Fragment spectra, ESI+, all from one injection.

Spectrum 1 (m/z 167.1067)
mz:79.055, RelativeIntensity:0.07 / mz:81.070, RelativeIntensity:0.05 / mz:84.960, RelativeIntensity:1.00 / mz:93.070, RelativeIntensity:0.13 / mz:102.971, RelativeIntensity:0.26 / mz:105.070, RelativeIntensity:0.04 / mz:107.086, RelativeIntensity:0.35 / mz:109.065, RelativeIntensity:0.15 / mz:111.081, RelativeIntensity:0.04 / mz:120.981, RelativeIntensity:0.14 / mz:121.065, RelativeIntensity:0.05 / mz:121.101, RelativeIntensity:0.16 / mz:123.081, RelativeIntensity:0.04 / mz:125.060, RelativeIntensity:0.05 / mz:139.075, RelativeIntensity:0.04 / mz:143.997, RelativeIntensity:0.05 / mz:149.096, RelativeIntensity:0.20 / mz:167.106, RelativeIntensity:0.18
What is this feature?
Ion C10H15O2+, likely [M+H]+ of C10H14O2; structure open. RT 4.6 min.

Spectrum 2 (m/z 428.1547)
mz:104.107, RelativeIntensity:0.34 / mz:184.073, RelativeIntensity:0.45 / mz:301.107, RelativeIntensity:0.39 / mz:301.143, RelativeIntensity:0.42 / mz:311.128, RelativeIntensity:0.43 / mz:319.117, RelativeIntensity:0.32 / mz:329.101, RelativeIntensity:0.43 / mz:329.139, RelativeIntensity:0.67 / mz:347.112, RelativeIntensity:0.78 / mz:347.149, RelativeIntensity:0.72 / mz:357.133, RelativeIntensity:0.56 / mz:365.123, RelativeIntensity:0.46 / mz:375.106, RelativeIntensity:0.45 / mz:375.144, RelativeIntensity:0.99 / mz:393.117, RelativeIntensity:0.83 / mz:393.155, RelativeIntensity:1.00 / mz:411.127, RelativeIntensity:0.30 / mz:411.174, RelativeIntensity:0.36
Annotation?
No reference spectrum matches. No confident formula. Low-mass fragments fit 104.107 C5H14NO+. RT 4.0 min.

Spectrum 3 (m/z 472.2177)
mz:89.060, RelativeIntensity:0.32, id:C4H9O2+ / mz:109.065, RelativeIntensity:0.28, id:C7H9O+ / mz:155.070, RelativeIntensity:0.58, id:C8H11O3+ / mz:173.081, RelativeIntensity:1.00, id:C8H13O4+ / mz:327.159, RelativeIntensity:0.29, id:C20H23O4+ / mz:345.131, RelativeIntensity:0.29 / mz:355.154, RelativeIntensity:0.44, id:C21H23O5+ / mz:359.150, RelativeIntensity:0.27, id:C20H23O6+ / mz:373.120, RelativeIntensity:0.34 / mz:373.166, RelativeIntensity:0.59 / mz:391.131, RelativeIntensity:0.44 / mz:391.182, RelativeIntensity:0.47 / mz:401.159, RelativeIntensity:0.53, id:C22H25O7+ (loss of H9NO3) / mz:409.142, RelativeIntensity:0.27 / mz:419.129, RelativeIntensity:0.38 / mz:419.176, RelativeIntensity:0.74 / mz:437.131, RelativeIntensity:0.49 / mz:437.183, RelativeIntensity:0.46
Which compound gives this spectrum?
Ion formula probably C22H34NO10+. Confidence 0.84. RT 4.9 min.

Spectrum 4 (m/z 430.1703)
mz:89.060, RelativeIntensity:0.66, id:C4H9O2+ / mz:103.039, RelativeIntensity:0.34, id:C4H7O3+ / mz:133.086, RelativeIntensity:0.52, id:C6H13O3+ / mz:257.118, RelativeIntensity:0.29, id:C16H17O3+ / mz:285.112, RelativeIntensity:0.32, id:C17H17O4+ / mz:303.123, RelativeIntensity:0.44, id:C17H19O5+ / mz:327.201, RelativeIntensity:0.33 / mz:331.117, RelativeIntensity:0.70, id:C18H19O6+ (loss of CH9NO4) / mz:331.155, RelativeIntensity:0.47 / mz:349.128, RelativeIntensity:0.83, id:C18H21O7+ (loss of CH7NO3) / mz:349.165, RelativeIntensity:0.30 / mz:359.111, RelativeIntensity:0.34 / mz:359.149, RelativeIntensity:0.43 / mz:367.139, RelativeIntensity:0.44, id:C18H23O8+ (loss of CH5NO2) / mz:377.122, RelativeIntensity:0.90, id:C19H21O8+ (loss of 2 H2O + NH3) / mz:377.161, RelativeIntensity:0.55 / mz:395.131, RelativeIntensity:1.00 / mz:413.140, RelativeIntensity:0.38
Identity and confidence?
Ion C19H28NO10+, likely [M+NH4]+ of C19H24O10; structure open. Confidence 0.95. RT 4.2 min.

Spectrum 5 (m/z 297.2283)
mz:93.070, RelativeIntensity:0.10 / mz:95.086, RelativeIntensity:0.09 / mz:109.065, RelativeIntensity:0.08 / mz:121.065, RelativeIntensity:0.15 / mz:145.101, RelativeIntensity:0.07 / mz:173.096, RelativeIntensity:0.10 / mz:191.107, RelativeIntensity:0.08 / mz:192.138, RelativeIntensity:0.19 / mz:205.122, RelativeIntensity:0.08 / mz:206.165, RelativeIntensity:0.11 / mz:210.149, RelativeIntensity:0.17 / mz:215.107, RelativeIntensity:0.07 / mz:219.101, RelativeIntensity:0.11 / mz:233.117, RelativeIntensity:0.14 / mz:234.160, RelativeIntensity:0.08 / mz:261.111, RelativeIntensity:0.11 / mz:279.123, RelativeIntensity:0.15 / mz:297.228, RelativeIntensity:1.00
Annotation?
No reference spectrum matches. No confident formula. Neutral losses: C3H9NO2 to 206.165. Low-mass fragments fit 145.101 C11H13+, 95.086 C7H11+, 93.070 C7H9+. RT 4.6 min.

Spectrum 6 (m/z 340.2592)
mz:96.081, RelativeIntensity:0.24, id:C6H10N+ / mz:113.108, RelativeIntensity:0.10, id:C6H13N2+ / mz:114.092, RelativeIntensity:0.22, id:C6H12NO+ / mz:209.165, RelativeIntensity:0.49, id:C12H21N2O+ / mz:227.175, RelativeIntensity:0.19, id:C12H23N2O2+ / mz:259.096, RelativeIntensity:0.09 / mz:276.125, RelativeIntensity:0.09 / mz:287.128, RelativeIntensity:0.13 / mz:294.135, RelativeIntensity:0.11 / mz:304.120, RelativeIntensity:0.12 / mz:305.103, RelativeIntensity:0.15 / mz:305.140, RelativeIntensity:0.19 / mz:322.129, RelativeIntensity:0.23 / mz:322.166, RelativeIntensity:0.10 / mz:322.249, RelativeIntensity:1.00, id:C18H32N3O2+ (loss of H2O) / mz:323.116, RelativeIntensity:0.13 / mz:323.153, RelativeIntensity:0.18 / mz:340.259, RelativeIntensity:0.83, id:C18H34N3O3+ (precursor)
Best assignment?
Likely O=C1CCCCCNC(=O)CCCCCNC(=O)CCCCCN1 (C18H33N3O3, [M+H]+). Likely class: Lactams. This scan alone may not settle the call. Confidence 0.70. RT 3.8 min.
Ranked candidates for C18H33N3O3 [M+H]+: O=C1CCCCCNC(=O)CCCCCNC(=O)CCCCCN1, p=0.70; other, p=0.30

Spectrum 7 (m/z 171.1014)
mz:79.055, RelativeIntensity:0.04 / mz:83.050, RelativeIntensity:0.04 / mz:83.086, RelativeIntensity:1.00, id:C6H11+ (loss of C3H4O3) / mz:93.070, RelativeIntensity:0.06, id:C7H9+ (loss of C2H6O3) / mz:97.065, RelativeIntensity:0.06, id:C6H9O+ (loss of C3H6O2) / mz:100.112, RelativeIntensity:0.57 / mz:107.086, RelativeIntensity:0.33, id:C8H11+ (loss of CH2O2 + H2O) / mz:111.081, RelativeIntensity:0.06, id:C7H11O+ (loss of C2H4O2) / mz:125.096, RelativeIntensity:0.28, id:C8H13O+ (loss of CH2O2) / mz:142.146, RelativeIntensity:0.09 / mz:153.091, RelativeIntensity:0.04
What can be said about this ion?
Ion C9H15O3+, likely [M+H]+ of C9H14O3; structure open. Likely class: Lactones. Confidence 0.89. RT 5.0 min.

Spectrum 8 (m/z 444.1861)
mz:99.045, RelativeIntensity:0.27, id:C5H7O2+ / mz:257.117, RelativeIntensity:0.25 / mz:271.133, RelativeIntensity:0.30, id:C17H19O3+ / mz:299.128, RelativeIntensity:0.35, id:C18H19O4+ / mz:303.123, RelativeIntensity:0.27, id:C17H19O5+ / mz:317.139, RelativeIntensity:0.46, id:C18H21O5+ / mz:327.123, RelativeIntensity:0.37, id:C19H19O5+ / mz:345.133, RelativeIntensity:0.65, id:C19H21O6+ (loss of CH9NO4) / mz:345.171, RelativeIntensity:0.34 / mz:349.128, RelativeIntensity:0.28, id:C18H21O7+ (loss of C2H9NO3) / mz:363.144, RelativeIntensity:0.88, id:C19H23O7+ (loss of CH7NO3) / mz:373.125, RelativeIntensity:0.44 / mz:373.168, RelativeIntensity:0.24 / mz:381.154, RelativeIntensity:0.42, id:C19H25O8+ (loss of CH5NO2) / mz:391.135, RelativeIntensity:0.90 / mz:391.177, RelativeIntensity:0.34 / mz:409.147, RelativeIntensity:1.00 / mz:427.159, RelativeIntensity:0.28, id:C20H27O10+ (loss of NH3)
Annotation?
Ion C20H30NO10+, likely [M+NH4]+ of C20H26O10; structure open. Confidence 0.96. RT 4.7 min.

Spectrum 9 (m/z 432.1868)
mz:87.045, RelativeIntensity:0.06, id:C4H7O2+ / mz:89.060, RelativeIntensity:1.00, id:C4H9O2+ / mz:133.086, RelativeIntensity:0.69, id:C6H13O3+ / mz:177.112, RelativeIntensity:0.17, id:C8H17O4+ / mz:415.253, RelativeIntensity:0.15
What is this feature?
Ion formula probably C19H30NO10+. Confidence 0.81. RT 3.7 min.

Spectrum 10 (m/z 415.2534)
mz:87.045, RelativeIntensity:0.07, id:C4H7O2+ / mz:89.060, RelativeIntensity:1.00, id:C4H9O2+ from *CCOCCO / mz:95.050, RelativeIntensity:0.05, id:C6H7O+ / mz:133.086, RelativeIntensity:0.54, id:C6H13O3+ from *CCOCCOCCO / mz:137.060, RelativeIntensity:0.04, id:C8H9O2+ / mz:147.080, RelativeIntensity:0.04, id:C10H11O+ / mz:177.112, RelativeIntensity:0.10, id:C8H17O4+ from *CCOCCOCCOCCO / mz:201.091, RelativeIntensity:0.04, id:C13H13O2+ / mz:315.122, RelativeIntensity:0.04 / mz:316.126, RelativeIntensity:0.07 / mz:334.098, RelativeIntensity:0.05 / mz:334.136, RelativeIntensity:0.08 / mz:344.121, RelativeIntensity:0.04 / mz:352.143, RelativeIntensity:0.06 / mz:362.131, RelativeIntensity:0.11 / mz:379.141, RelativeIntensity:0.05 / mz:380.141, RelativeIntensity:0.12 / mz:398.153, RelativeIntensity:0.06
Best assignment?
Likely Nonaethylene glycol, OCCOCCOCCOCCOCCOCCOCCOCCOCCO (C18H38O10, [M+H]+). This scan alone may not settle the call. Confidence 0.77. RT 3.7 min.
Ranked candidates for C18H38O10 [M+H]+: Nonaethylene glycol, OCCOCCOCCOCCOCCOCCOCCOCCOCCO, p=0.77; other, p=0.23

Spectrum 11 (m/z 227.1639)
mz:93.070, RelativeIntensity:0.27, id:C7H9+ / mz:95.050, RelativeIntensity:0.23, id:C6H7O+ / mz:95.086, RelativeIntensity:0.22, id:C7H11+ / mz:99.044, RelativeIntensity:0.42, id:C5H7O2+ / mz:99.081, RelativeIntensity:0.26, id:C6H11O+ / mz:107.086, RelativeIntensity:0.34, id:C8H11+ / mz:109.101, RelativeIntensity:1.00, id:C8H13+ / mz:121.101, RelativeIntensity:0.31, id:C9H13+ / mz:123.081, RelativeIntensity:0.79, id:C8H11O+ / mz:125.096, RelativeIntensity:0.82, id:C8H13O+ / mz:127.112, RelativeIntensity:0.30, id:C8H15O+ / mz:133.101, RelativeIntensity:0.37, id:C10H13+ (loss of C3H10O3) / mz:149.132, RelativeIntensity:0.22, id:C11H17+ (loss of C2H6O3) / mz:151.112, RelativeIntensity:0.87, id:C10H15O+ (loss of C3H8O2) / mz:153.091, RelativeIntensity:0.23, id:C9H13O2+ (loss of C4H10O) / mz:173.132, RelativeIntensity:0.27, id:C13H17+ (loss of 3 H2O) / mz:191.143, RelativeIntensity:0.34, id:C13H19O+ (loss of 2 H2O) / mz:209.153, RelativeIntensity:0.70, id:C13H21O2+ (loss of H2O)
What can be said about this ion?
Ion C13H23O3+, likely [M+H]+ of C13H22O3; structure open. Confidence 0.89. RT 4.9 min.
Ranked candidates for C13H22O3 [M+H]+: 6,6-dimethyl-2,5,10-undecanetrione, CC(=O)CCCC(C)(C)C(=O)CCC(C)=O, p=0.19; other, p=0.81

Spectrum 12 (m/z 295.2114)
mz:97.065, RelativeIntensity:0.16, id:C6H9O+ / mz:99.044, RelativeIntensity:0.42, id:C5H7O2+ / mz:103.076, RelativeIntensity:1.00, id:C5H11O2+ / mz:105.070, RelativeIntensity:0.18, id:C8H9+ / mz:117.091, RelativeIntensity:0.19, id:C6H13O2+ / mz:133.065, RelativeIntensity:0.19, id:C9H9O+ / mz:157.101, RelativeIntensity:0.18, id:C12H13+ / mz:161.117, RelativeIntensity:0.16, id:C8H17O3+ / mz:169.086, RelativeIntensity:0.24 / mz:185.096, RelativeIntensity:0.23 / mz:189.091, RelativeIntensity:0.14 / mz:203.107, RelativeIntensity:0.23 / mz:213.091, RelativeIntensity:0.14 / mz:231.101, RelativeIntensity:0.68 / mz:231.136, RelativeIntensity:0.17 / mz:249.111, RelativeIntensity:0.23 / mz:277.108, RelativeIntensity:0.20 / mz:277.148, RelativeIntensity:0.24
What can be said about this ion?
Ion C14H31O6+, likely [M+H]+ of C14H30O6; structure open. Confidence 0.89. RT 4.8 min.

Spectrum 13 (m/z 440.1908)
mz:253.125, RelativeIntensity:0.22 / mz:295.134, RelativeIntensity:0.22, id:C19H19O3+ / mz:297.150, RelativeIntensity:0.23, id:C19H21O3+ / mz:299.129, RelativeIntensity:0.30, id:C18H19O4+ / mz:313.144, RelativeIntensity:0.44, id:C19H21O4+ / mz:323.129, RelativeIntensity:0.24, id:C20H19O4+ / mz:331.156, RelativeIntensity:0.26 / mz:341.139, RelativeIntensity:0.55, id:C20H21O5+ (loss of CH9NO4) / mz:359.112, RelativeIntensity:0.31, id:C19H19O7+ (loss of C2H11NO2) / mz:359.150, RelativeIntensity:0.67, id:C20H23O6+ (loss of CH7NO3) / mz:369.135, RelativeIntensity:0.29, id:C21H21O6+ (loss of H9NO3) / mz:377.115, RelativeIntensity:0.25 / mz:377.164, RelativeIntensity:0.39 / mz:387.144, RelativeIntensity:0.79, id:C21H23O7+ (loss of 2 H2O + NH3) / mz:405.117, RelativeIntensity:0.31 / mz:405.157, RelativeIntensity:1.00 / mz:423.127, RelativeIntensity:0.34 / mz:423.175, RelativeIntensity:0.54
What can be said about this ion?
Ion C21H30NO9+, likely [M+NH4]+ of C21H26O9; structure open. Confidence 0.93. RT 4.4 min.

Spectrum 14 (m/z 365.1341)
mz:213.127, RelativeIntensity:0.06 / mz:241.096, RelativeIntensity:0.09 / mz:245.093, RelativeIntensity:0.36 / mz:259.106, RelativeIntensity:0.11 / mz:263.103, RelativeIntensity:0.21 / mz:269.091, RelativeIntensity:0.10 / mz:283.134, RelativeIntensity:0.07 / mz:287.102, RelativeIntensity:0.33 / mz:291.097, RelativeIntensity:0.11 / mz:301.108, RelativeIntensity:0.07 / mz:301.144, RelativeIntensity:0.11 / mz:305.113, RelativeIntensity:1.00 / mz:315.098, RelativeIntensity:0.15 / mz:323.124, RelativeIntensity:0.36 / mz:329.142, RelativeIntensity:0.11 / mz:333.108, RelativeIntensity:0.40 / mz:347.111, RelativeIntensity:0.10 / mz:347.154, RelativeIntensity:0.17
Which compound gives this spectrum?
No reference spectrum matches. Candidate ion formulas, none certain: C17H21N2O7+ (73% of fragment height). The first would be C17H20N2O7 as [M+H]+. Under C17H21N2O7+: main product ions: 333.108 C16H17N2O6+, 323.124 C15H19N2O6+, 315.098 C16H15N2O5+, 305.113 C15H17N2O5+, 291.097 C14H15N2O5+, 287.102 C15H15N2O4+, 269.091 C15H13N2O3+, 263.103 C13H15N2O4+, 245.093 C13H13N2O3+, 213.127 C15H17O+. Neutral losses: CH4O to 333.108, C2H2O to 323.124, C2H4O2 to 305.113. RT 4.2 min.

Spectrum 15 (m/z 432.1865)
mz:85.029, RelativeIntensity:0.59, id:C4H5O2+ / mz:91.055, RelativeIntensity:0.41, id:C7H7+ / mz:99.044, RelativeIntensity:0.24, id:C5H7O2+ / mz:103.039, RelativeIntensity:0.73, id:C4H7O3+ / mz:109.065, RelativeIntensity:0.22, id:C7H9O+ / mz:127.039, RelativeIntensity:1.00, id:C6H7O3+ / mz:145.049, RelativeIntensity:0.52, id:C6H9O4+ / mz:163.060, RelativeIntensity:0.34, id:C6H11O5+ / mz:287.128, RelativeIntensity:0.30, id:C17H19O4+ / mz:305.138, RelativeIntensity:0.23, id:C17H21O5+ / mz:315.123, RelativeIntensity:0.28, id:C18H19O5+ / mz:333.133, RelativeIntensity:0.59, id:C18H21O6+ (loss of CH9NO4) / mz:337.128, RelativeIntensity:0.22, id:C17H21O7+ (loss of C2H9NO3) / mz:351.144, RelativeIntensity:0.52, id:C18H23O7+ (loss of CH7NO3) / mz:361.126, RelativeIntensity:0.37 / mz:361.167, RelativeIntensity:0.30 / mz:379.136, RelativeIntensity:0.62 / mz:397.149, RelativeIntensity:0.77, id:C19H25O9+ (loss of H2O + NH3)
Identity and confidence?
Ion formula probably C19H30NO10+. Confidence 0.84. RT 4.6 min.

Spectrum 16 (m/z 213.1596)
mz:84.081, RelativeIntensity:0.20, id:C5H10N+ / mz:85.065, RelativeIntensity:0.06, id:C5H9O+ / mz:93.070, RelativeIntensity:0.08, id:C7H9+ / mz:107.086, RelativeIntensity:0.13, id:C8H11+ / mz:109.065, RelativeIntensity:0.08, id:C7H9O+ / mz:121.101, RelativeIntensity:0.08, id:C9H13+ (loss of C2H8N2O2) / mz:125.096, RelativeIntensity:0.06, id:C8H13O+ (loss of C3H8N2O) / mz:129.102, RelativeIntensity:1.00, id:C6H13N2O+ (loss of C5H8O) / mz:131.086, RelativeIntensity:0.07, id:C10H11+ (loss of CH10N2O2) / mz:135.080, RelativeIntensity:0.09, id:C9H11O+ (loss of C2H10N2O) / mz:149.096, RelativeIntensity:0.14, id:C10H13O+ (loss of CH8N2O) / mz:153.091, RelativeIntensity:0.11, id:C9H13O2+ (loss of C2H8N2) / mz:155.070, RelativeIntensity:0.07 / mz:167.106, RelativeIntensity:0.11, id:C10H15O2+ (loss of CH6N2) / mz:177.091, RelativeIntensity:0.12 / mz:195.102, RelativeIntensity:0.13 / mz:195.151, RelativeIntensity:0.05 / mz:213.160, RelativeIntensity:0.08, id:C11H21N2O2+ (precursor)
Which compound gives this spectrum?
Ion C11H21N2O2+, likely [M+H]+ of C11H20N2O2; structure open. Confidence 0.84. RT 4.5 min.

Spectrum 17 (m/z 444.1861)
mz:243.101, RelativeIntensity:0.30, id:C15H15O3+ / mz:285.113, RelativeIntensity:0.27, id:C17H17O4+ / mz:299.128, RelativeIntensity:0.44, id:C18H19O4+ / mz:317.101, RelativeIntensity:0.27, id:C17H17O6+ / mz:317.138, RelativeIntensity:0.39, id:C18H21O5+ / mz:327.123, RelativeIntensity:0.46, id:C19H19O5+ / mz:345.096, RelativeIntensity:0.28 / mz:345.133, RelativeIntensity:0.83, id:C19H21O6+ (loss of CH9NO4) / mz:363.107, RelativeIntensity:0.50, id:C18H19O8+ (loss of C2H11NO2) / mz:363.144, RelativeIntensity:0.74, id:C19H23O7+ (loss of CH7NO3) / mz:373.128, RelativeIntensity:0.60, id:C20H21O7+ (loss of H9NO3) / mz:381.111, RelativeIntensity:0.36 / mz:381.161, RelativeIntensity:0.27 / mz:391.100, RelativeIntensity:0.28 / mz:391.140, RelativeIntensity:0.96, id:C20H23O8+ (loss of 2 H2O + NH3) / mz:409.109, RelativeIntensity:0.44 / mz:409.155, RelativeIntensity:1.00 / mz:427.168, RelativeIntensity:0.31
Which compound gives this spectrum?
Ion C20H30NO10+, likely [M+NH4]+ of C20H26O10; structure open. Confidence 0.98. RT 3.8 min.

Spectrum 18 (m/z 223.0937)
mz:107.086, RelativeIntensity:0.05, id:C8H11+ / mz:109.065, RelativeIntensity:0.04, id:C7H9O+ / mz:119.086, RelativeIntensity:0.04, id:C9H11+ / mz:121.101, RelativeIntensity:0.05, id:C9H13+ / mz:125.060, RelativeIntensity:0.06, id:C7H9O2+ (loss of C3H7NaO2) / mz:135.080, RelativeIntensity:0.04, id:C9H11O+ (loss of CH5NaO3) / mz:145.101, RelativeIntensity:0.05 / mz:149.096, RelativeIntensity:0.04, id:C10H13O+ (loss of H3NaO3) / mz:159.117, RelativeIntensity:0.04 / mz:163.112, RelativeIntensity:0.24 / mz:165.091, RelativeIntensity:0.04, id:C10H13O2+ (loss of H3NaO2) / mz:167.070, RelativeIntensity:0.12, id:C9H11O3+ (loss of CH5NaO) / mz:177.091, RelativeIntensity:0.05 / mz:177.127, RelativeIntensity:0.05 / mz:205.049, RelativeIntensity:0.04 / mz:205.083, RelativeIntensity:0.04, id:C10H14NaO3+ (loss of H2O) / mz:205.121, RelativeIntensity:0.08 / mz:223.094, RelativeIntensity:1.00, id:C10H16NaO4+ (precursor)
What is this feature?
Ion C10H16NaO4+, likely [M+Na]+ of C10H16O4; structure open. Confidence 0.76. RT 4.4 min.

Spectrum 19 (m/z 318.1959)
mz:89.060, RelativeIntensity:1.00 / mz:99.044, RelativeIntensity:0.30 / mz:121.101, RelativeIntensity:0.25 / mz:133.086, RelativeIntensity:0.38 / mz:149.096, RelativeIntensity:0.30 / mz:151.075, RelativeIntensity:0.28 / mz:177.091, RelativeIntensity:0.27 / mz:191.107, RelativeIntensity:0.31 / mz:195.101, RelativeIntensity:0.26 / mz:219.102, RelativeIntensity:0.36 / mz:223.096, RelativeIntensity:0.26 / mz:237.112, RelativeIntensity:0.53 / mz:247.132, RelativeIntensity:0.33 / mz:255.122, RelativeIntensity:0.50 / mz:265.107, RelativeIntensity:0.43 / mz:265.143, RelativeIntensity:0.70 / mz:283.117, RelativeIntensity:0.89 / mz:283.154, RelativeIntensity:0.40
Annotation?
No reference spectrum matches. No confident formula. Low-mass fragments fit 121.101 C9H13+, 99.044 C5H7O2+, 89.060 C4H9O2+. RT 4.8 min.

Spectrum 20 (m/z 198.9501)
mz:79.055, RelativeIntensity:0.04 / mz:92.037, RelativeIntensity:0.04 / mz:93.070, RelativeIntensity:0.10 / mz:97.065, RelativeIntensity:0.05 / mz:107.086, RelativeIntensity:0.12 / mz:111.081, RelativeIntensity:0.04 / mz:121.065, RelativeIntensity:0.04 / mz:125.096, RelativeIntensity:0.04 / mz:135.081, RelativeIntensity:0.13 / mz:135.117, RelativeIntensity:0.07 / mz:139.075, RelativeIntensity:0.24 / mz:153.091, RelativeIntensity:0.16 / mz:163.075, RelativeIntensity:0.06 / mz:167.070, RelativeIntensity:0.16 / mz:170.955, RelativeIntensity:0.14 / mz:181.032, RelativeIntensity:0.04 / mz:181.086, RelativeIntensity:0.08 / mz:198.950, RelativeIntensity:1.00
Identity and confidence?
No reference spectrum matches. No confident formula. Neutral losses: CO to 170.955. RT 4.5 min.

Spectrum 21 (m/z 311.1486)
mz:109.065, RelativeIntensity:0.17, id:C7H9O+ / mz:121.065, RelativeIntensity:0.19, id:C8H9O+ / mz:127.075, RelativeIntensity:0.26, id:C7H11O2+ / mz:139.075, RelativeIntensity:0.26, id:C8H11O2+ / mz:157.065, RelativeIntensity:0.20, id:C11H9O+ / mz:187.112, RelativeIntensity:0.15, id:C13H15O+ / mz:195.081, RelativeIntensity:0.25, id:C14H11O+ / mz:205.122, RelativeIntensity:0.17, id:C13H17O2+ / mz:207.081, RelativeIntensity:0.51, id:C15H11O+ / mz:219.138, RelativeIntensity:0.15, id:C14H19O2+ (loss of C2H4O4) / mz:229.122, RelativeIntensity:0.20, id:C15H17O2+ (loss of CH6O4) / mz:233.117, RelativeIntensity:0.55, id:C14H17O3+ (loss of C2H6O3) / mz:247.112, RelativeIntensity:0.59 / mz:247.134, RelativeIntensity:0.32, id:C15H19O3+ (loss of CH2O2 + H2O) / mz:265.122, RelativeIntensity:1.00 / mz:275.129, RelativeIntensity:0.29, id:C16H19O4+ (loss of 2 H2O) / mz:293.139, RelativeIntensity:0.35, id:C16H21O5+ (loss of H2O) / mz:311.147, RelativeIntensity:0.37, id:C16H23O6+ (precursor)
What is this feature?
Ion C16H23O6+, likely [M+H]+ of C16H22O6; structure open. Confidence 0.88. RT 5.1 min.
Ranked candidates for C16H22O6 [M+H]+: CC1CCC2C(C3CO3)C(=O)OC3OC4(C)CCC1C32OO4, p=0.07; CC12CCC3(O)C4(C)COC(=O)C4(C)C(C)(O)C13CC(=O)O2, p=0.04; other, p=0.89

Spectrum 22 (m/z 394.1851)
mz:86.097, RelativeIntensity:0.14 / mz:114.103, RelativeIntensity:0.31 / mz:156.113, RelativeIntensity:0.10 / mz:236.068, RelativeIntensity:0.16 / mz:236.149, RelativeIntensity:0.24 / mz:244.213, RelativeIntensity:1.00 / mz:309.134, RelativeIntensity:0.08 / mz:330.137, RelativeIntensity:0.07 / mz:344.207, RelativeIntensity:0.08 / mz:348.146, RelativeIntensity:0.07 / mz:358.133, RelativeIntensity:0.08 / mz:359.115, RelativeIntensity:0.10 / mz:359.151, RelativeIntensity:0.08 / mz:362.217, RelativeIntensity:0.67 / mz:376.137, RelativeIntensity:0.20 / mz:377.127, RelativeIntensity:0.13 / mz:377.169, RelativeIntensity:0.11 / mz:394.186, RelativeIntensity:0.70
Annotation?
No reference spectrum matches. No confident formula. Low-mass fragments fit 156.113 C7H14N3O+, 114.103 C5H12N3+, 86.097 C5H12N+. RT 3.8 min.

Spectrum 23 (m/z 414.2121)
mz:241.122, RelativeIntensity:0.27 / mz:269.117, RelativeIntensity:0.25, id:C17H17O3+ / mz:271.133, RelativeIntensity:0.27, id:C17H19O3+ / mz:273.112, RelativeIntensity:0.25 / mz:287.128, RelativeIntensity:0.42, id:C17H19O4+ / mz:305.138, RelativeIntensity:0.27, id:C17H21O5+ / mz:315.122, RelativeIntensity:0.53, id:C18H19O5+ (loss of C2H13NO3) / mz:315.159, RelativeIntensity:0.41, id:C19H23O4+ (loss of CH9NO4) / mz:333.133, RelativeIntensity:0.85, id:C18H21O6+ (loss of C2H11NO2) / mz:333.170, RelativeIntensity:0.32, id:C19H25O5+ (loss of CH7NO3) / mz:343.117, RelativeIntensity:0.27 / mz:343.154, RelativeIntensity:0.28, id:C20H23O5+ (loss of H9NO3) / mz:351.143, RelativeIntensity:0.53, id:C18H23O7+ (loss of C2H9NO) / mz:361.127, RelativeIntensity:0.78 / mz:361.165, RelativeIntensity:0.45, id:C20H25O6+ (loss of 2 H2O + NH3) / mz:379.138, RelativeIntensity:1.00 / mz:379.176, RelativeIntensity:0.41, id:C20H27O7+ (loss of H2O + NH3) / mz:397.147, RelativeIntensity:0.54
What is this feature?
Ion C20H32NO8+, likely [M+NH4]+ of C20H28O8; structure open. Confidence 0.96. RT 4.7 min.

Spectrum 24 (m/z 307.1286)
mz:109.065, RelativeIntensity:0.11, id:C7H9O+ / mz:119.086, RelativeIntensity:0.12, id:C9H11+ / mz:124.076, RelativeIntensity:0.11, id:C7H10NO+ / mz:133.101, RelativeIntensity:0.13, id:C10H13+ / mz:136.076, RelativeIntensity:0.21, id:C8H10NO+ / mz:138.091, RelativeIntensity:0.29, id:C8H12NO+ / mz:145.101, RelativeIntensity:0.12, id:C11H13+ / mz:152.070, RelativeIntensity:0.19, id:C8H10NO2+ / mz:164.071, RelativeIntensity:1.00, id:C9H10NO2+ / mz:173.096, RelativeIntensity:0.12, id:C12H13O+ / mz:182.081, RelativeIntensity:0.22, id:C9H12NO3+ / mz:187.112, RelativeIntensity:0.11, id:C13H15O+ / mz:229.099, RelativeIntensity:0.42 / mz:243.138, RelativeIntensity:0.14 / mz:247.109, RelativeIntensity:0.28 / mz:278.139, RelativeIntensity:0.17 / mz:289.115, RelativeIntensity:0.25 / mz:289.147, RelativeIntensity:0.18
Identity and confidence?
Ion C15H19N2O5+, likely [M+H]+ of C15H18N2O5; structure open. This scan alone may not settle the call. Confidence 0.77. RT 4.8 min.

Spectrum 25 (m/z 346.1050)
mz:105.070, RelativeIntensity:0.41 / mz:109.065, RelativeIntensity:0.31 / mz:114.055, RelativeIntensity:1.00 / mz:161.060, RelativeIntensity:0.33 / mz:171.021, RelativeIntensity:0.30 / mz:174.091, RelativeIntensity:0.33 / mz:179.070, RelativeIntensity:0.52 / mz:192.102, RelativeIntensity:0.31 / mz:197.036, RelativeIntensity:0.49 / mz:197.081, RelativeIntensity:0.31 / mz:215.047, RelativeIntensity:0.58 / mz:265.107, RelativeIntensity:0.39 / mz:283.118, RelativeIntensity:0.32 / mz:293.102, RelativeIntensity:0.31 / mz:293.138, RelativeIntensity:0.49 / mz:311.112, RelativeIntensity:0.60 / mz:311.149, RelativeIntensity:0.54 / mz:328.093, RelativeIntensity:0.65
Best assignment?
Reads as calcium adduct ion (CaC12H22N2O7+). Confidence 0.62. RT 4.5 min.

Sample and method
Source given for the study: environmental samples
MS platform: Q Exactive
Preparation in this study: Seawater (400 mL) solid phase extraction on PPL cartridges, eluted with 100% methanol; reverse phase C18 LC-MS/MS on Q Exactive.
Depth (m): 10
Method: C18 reverse phase, Q Exactive
Setting: nearshore
Material: seawater dissolved organic matter
Extract: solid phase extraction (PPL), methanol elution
Title: DOM samples from Aruba 2019
Repository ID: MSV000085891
